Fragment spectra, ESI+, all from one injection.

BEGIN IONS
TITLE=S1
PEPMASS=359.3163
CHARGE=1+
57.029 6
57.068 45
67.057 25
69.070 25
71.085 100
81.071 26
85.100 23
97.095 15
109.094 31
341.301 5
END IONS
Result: Ion C21H43O4+, likely [M+H]+ of C21H42O4; structure open. Eluted at 29.5 min.
Fragment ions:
  57.068 C4H9+
  69.070 C5H9+
  71.085 C5H11+
  85.100 C6H13+
  341.301 C21H41O3+ (H2O lost)

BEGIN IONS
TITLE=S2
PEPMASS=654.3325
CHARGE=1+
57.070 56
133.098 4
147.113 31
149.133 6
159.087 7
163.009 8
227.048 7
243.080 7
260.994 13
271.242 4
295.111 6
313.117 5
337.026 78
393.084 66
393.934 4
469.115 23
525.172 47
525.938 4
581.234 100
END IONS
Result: Best ion formula, uncertain: C33H54NO8P2+. Eluted at 28.5 min.

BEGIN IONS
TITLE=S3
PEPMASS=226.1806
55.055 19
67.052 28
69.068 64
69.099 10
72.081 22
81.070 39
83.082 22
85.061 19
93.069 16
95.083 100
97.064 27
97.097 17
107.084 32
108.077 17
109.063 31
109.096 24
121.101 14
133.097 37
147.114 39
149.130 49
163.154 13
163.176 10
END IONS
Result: The ion is C13H24NO2+. Some main peaks are unassigned, so the spectrum may be mixed. Eluted at 29.3 min.

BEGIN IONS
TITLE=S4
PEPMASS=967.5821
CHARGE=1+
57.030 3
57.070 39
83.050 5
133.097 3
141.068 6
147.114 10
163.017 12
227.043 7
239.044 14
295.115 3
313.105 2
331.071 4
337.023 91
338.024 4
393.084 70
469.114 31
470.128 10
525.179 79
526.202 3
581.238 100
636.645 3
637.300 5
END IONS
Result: Low-mass fragments fit 83.050 C5H7O+, 57.070 C4H9+. Formula: undetermined. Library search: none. Eluted at 28.5 min.

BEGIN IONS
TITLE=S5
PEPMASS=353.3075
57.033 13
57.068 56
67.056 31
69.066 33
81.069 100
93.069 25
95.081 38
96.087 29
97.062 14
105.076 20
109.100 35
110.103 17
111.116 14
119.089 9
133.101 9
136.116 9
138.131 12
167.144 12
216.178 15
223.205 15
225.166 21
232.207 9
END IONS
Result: Low-mass fragments fit 167.144 C11H19O+, 133.101 C10H13+, 111.116 C8H15+, 93.069 C7H9+, 57.033 C3H5O+. Formula: undetermined. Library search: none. Eluted at 28.5 min.

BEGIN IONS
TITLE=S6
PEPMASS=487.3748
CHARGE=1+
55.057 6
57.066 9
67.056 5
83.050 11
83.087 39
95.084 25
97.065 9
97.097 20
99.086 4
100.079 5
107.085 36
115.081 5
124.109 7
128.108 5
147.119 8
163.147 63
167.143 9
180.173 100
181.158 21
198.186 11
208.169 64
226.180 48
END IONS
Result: Best ion formula, uncertain: C26H51N2O6+. Eluted at 28.3 min.
Fragment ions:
  83.050 C5H7O+
  95.084 C7H11+
  97.065 C6H9O+
  107.085 C8H11+
  163.147 C12H19+
  167.143 C11H19O+
  180.173 C12H22N+
  181.158 C12H21O+
  198.186 C12H24NO+
  208.169 C13H22NO+
  226.180 C13H24NO2+

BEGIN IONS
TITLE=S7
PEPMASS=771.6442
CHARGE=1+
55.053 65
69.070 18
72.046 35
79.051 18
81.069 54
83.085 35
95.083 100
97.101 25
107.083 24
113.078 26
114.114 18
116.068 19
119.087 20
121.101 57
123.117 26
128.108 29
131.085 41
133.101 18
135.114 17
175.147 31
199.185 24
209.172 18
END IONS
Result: Best ion formula, uncertain: C44H87N2O8+. A better scan would help confirm this. Eluted at 29.3 min.
Fragment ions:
  55.053 C4H7+
  69.070 C5H9+
  81.069 C6H9+
  83.085 C6H11+
  97.101 C7H13+
  121.101 C9H13+
  123.117 C9H15+
  131.085 C10H11+
  133.101 C10H13+
  175.147 C13H19+

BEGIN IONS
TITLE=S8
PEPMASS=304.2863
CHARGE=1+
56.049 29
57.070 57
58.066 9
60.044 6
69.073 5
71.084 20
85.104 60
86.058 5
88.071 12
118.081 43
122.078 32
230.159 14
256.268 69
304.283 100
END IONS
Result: The ion is C17H38NO3+. A better scan would help confirm this. Some main peaks are unassigned, so the spectrum may be mixed. Eluted at 28.1 min.

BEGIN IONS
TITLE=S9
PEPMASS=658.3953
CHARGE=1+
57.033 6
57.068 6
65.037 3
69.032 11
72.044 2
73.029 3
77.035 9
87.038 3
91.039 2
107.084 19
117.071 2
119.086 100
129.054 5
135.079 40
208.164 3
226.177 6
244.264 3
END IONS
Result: Low-mass fragments fit 119.086 C9H11+, 57.068 C4H9+, 57.033 C3H5O+. Formula: undetermined. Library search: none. Eluted at 28.3 min.

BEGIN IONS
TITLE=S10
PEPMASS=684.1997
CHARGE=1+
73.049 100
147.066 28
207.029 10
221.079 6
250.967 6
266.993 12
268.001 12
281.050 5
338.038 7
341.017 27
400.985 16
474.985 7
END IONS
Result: Likely siloxane background ion. Eluted at 29.0 min.

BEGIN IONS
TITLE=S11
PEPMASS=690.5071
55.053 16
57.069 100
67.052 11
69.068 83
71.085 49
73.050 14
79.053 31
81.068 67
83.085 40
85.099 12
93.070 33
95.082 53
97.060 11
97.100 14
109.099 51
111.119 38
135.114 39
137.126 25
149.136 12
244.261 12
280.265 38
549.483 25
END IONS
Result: [M+H]+ of PE 32:1, C37H72NO8P. Eluted at 28.2 min.

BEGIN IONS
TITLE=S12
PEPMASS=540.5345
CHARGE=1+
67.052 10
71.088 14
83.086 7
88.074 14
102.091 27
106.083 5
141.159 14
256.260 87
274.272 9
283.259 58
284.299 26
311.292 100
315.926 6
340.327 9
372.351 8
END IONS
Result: Low-mass fragments fit 88.074 C4H10NO+, 83.086 C6H11+. Formula: undetermined. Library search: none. Eluted at 29.4 min.

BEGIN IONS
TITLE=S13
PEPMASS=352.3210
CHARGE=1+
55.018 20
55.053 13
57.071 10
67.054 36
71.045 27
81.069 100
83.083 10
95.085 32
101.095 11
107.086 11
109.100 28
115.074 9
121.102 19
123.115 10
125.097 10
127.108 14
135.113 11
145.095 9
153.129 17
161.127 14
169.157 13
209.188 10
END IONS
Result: Best ion formula, uncertain: C22H42NO2+. Eluted at 28.3 min.
Fragment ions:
  55.018 C3H3O+
  55.053 C4H7+
  67.054 C5H7+
  81.069 C6H9+
  95.085 C7H11+
  101.095 C6H13O+
  107.086 C8H11+
  109.100 C8H13+
  121.102 C9H13+
  123.115 C9H15+
  209.188 C14H25O+

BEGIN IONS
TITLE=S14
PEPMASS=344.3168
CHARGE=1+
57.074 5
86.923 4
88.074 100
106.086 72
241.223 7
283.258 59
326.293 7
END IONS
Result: [M+H]+ of C20H41NO3; a weak lead is N,N-bis(2-hydroxyethyl)hexadecanamide, CCCCCCCCCCCCCCCC(=O)N(CCO)CCO or something close to it. Class: Fatty Acyls. Eluted at 28.3 min.
Structure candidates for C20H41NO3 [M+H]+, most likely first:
  N,N-bis(2-hydroxyethyl)hexadecanamide, CCCCCCCCCCCCCCCC(=O)N(CCO)CCO: 0.64
  2-(2-hydroxyethylamino)ethyl hexadecanoate, CCCCCCCCCCCCCCCC(=O)OCCNCCO (in silico): 0.04
  none of these: 0.32
Fragment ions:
  88.074 C4H10NO+
  106.086 C4H12NO2+

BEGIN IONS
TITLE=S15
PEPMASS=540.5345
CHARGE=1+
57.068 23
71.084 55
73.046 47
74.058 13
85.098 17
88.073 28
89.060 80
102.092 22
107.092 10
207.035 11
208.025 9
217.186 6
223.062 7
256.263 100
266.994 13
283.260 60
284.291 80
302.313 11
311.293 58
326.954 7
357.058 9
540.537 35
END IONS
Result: Best ion formula, uncertain: C34H70NO3+. Eluted at 28.7 min.
Fragment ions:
  102.092 C5H12NO+
  256.263 C16H34NO+
  283.260 C18H35O2+
  311.293 C20H39O2+
  540.537 C34H70NO3+ precursor

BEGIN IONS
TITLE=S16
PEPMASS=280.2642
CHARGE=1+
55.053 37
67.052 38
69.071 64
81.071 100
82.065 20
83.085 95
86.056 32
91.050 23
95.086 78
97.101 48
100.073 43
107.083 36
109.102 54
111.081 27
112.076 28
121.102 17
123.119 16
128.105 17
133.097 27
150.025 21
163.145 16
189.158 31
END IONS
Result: The ion is C18H34NO+. Class: Fatty Acyls. Eluted at 28.2 min.
Fragment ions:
  55.053 C4H7+
  69.071 C5H9+
  82.065 C5H8N+
  83.085 C6H11+
  95.086 C7H11+
  97.101 C7H13+
  109.102 C8H13+
  111.081 C7H11O+
  112.076 C6H10NO+
  121.102 C9H13+

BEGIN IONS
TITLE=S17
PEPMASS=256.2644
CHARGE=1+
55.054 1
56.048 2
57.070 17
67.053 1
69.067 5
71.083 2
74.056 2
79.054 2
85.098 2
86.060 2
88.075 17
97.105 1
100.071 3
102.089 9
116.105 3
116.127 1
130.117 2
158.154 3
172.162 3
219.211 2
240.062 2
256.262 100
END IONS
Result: [M+H]+ of C16H33NO; a weak lead is Palmitamide, CCCCCCCCCCCCCCCC(N)=O or something close to it. A better scan would help confirm this. Eluted at 28.8 min.
Structure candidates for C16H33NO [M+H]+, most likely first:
  Palmitamide, CCCCCCCCCCCCCCCC(N)=O: 0.62
  none of these: 0.38
Fragment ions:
  55.054 C4H7+
  57.070 C4H9+
  67.053 C5H7+
  79.054 C6H7+
  86.060 C4H8NO+
  88.075 C4H10NO+
  158.154 C9H20NO+ (C7H14 lost)
  256.262 C16H34NO+ precursor

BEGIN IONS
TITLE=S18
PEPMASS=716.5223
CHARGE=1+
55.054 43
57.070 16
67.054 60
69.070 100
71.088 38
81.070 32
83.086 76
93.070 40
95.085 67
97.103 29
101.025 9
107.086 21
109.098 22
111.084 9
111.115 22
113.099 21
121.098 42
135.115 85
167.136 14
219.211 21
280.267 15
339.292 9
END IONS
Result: Best ion formula, uncertain: C39H75NO8P+. Class: Glycerophospholipids. Eluted at 28.4 min.
Fragment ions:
  55.054 C4H7+
  57.070 C4H9+
  67.054 C5H7+
  69.070 C5H9+
  81.070 C6H9+
  83.086 C6H11+
  93.070 C7H9+
  95.085 C7H11+
  107.086 C8H11+
  219.211 C16H27+

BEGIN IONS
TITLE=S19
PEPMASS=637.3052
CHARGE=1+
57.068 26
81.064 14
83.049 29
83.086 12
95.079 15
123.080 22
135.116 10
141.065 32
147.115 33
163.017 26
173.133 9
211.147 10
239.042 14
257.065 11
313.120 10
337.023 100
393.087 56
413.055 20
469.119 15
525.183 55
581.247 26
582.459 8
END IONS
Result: Tentatively CC(C)(C)c1ccc(OP2(=O)OCC3(CO2)COP(=O)(Oc2ccc(C(C)(C)C)cc2C(C)(C)C)OC3)c(C(C)(C)C)c1 (C33H50O8P2, [M+H]+). Eluted at 28.5 min.
Structure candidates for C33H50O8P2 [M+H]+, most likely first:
  CC(C)(C)c1ccc(OP2(=O)OCC3(CO2)COP(=O)(Oc2ccc(C(C)(C)C)cc2C(C)(C)C)OC3)c(C(C)(C)C)c1: 0.59
  none of these: 0.41
Fragment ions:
  57.068 C4H9+
  83.049 C5H7O+
  83.086 C6H11+
  123.080 C8H11O+
  135.116 C10H15+
  173.133 C13H17+
  211.147 C16H19+
  239.042 C4H17O7P2+
  393.087 C15H23O8P2+
  413.055 C17H19O8P2+
  469.119 C21H27O8P2+

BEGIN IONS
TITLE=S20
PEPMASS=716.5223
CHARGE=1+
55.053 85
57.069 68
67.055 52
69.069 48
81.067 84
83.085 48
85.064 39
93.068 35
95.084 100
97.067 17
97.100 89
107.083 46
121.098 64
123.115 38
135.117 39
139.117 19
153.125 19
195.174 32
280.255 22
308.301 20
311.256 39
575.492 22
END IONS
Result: Best ion formula, uncertain: C39H75NO8P+. Class: Glycerophospholipids. Eluted at 29.1 min.
Fragment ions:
  55.053 C4H7+
  57.069 C4H9+
  67.055 C5H7+
  69.069 C5H9+
  83.085 C6H11+
  85.064 C5H9O+
  97.100 C7H13+
  135.117 C10H15+
  195.174 C13H23O+
  311.256 C19H35O3+

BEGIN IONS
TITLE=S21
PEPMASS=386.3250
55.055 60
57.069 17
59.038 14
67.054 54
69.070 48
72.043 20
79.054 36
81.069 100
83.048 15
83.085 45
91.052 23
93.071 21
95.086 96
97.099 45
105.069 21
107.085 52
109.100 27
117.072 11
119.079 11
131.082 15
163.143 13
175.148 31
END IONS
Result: Best ion formula, uncertain: C22H44NO4+. Eluted at 29.4 min.
Fragment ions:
  55.055 C4H7+
  57.069 C4H9+
  67.054 C5H7+
  69.070 C5H9+
  72.043 C3H6NO+
  79.054 C6H7+
  81.069 C6H9+
  83.048 C5H7O+
  83.085 C6H11+
  95.086 C7H11+
  105.069 C8H9+
  107.085 C8H11+
  109.100 C8H13+
  175.148 C13H19+

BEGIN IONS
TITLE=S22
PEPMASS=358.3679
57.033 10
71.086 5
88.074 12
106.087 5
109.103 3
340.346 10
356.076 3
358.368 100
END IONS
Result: The ion is C22H48NO2+. A better scan would help confirm this. Eluted at 29.0 min.

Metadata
Species: Vibrio cholerae
Instrument: 6530A Q-TOF LC/MS
Strain: O1 El Tor A1552 smooth variant
Medium: Lysogeny Broth
Title: Vibrio cholerae in planktonic and biofilm growth modes exposed to Ag nanoparticles
